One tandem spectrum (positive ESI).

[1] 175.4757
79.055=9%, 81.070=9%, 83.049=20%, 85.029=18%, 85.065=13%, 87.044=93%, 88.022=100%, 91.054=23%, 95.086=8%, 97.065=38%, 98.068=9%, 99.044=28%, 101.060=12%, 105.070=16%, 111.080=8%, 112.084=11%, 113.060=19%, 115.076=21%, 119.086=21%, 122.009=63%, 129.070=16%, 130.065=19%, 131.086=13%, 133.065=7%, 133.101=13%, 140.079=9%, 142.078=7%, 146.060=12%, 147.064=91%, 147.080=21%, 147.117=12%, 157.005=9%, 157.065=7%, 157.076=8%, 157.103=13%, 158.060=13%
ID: No confident formula. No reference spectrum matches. Observed at 178 s.

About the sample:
Source given for the study: environmental samples
Instrument: Q Exactive
Study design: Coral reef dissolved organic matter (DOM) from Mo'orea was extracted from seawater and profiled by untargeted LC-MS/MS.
Method: Q Exactive LC-MS/MS, PPL extract
Material: seawater DOM (PPL extract)
Setting: coral reef, Mo'orea
Study: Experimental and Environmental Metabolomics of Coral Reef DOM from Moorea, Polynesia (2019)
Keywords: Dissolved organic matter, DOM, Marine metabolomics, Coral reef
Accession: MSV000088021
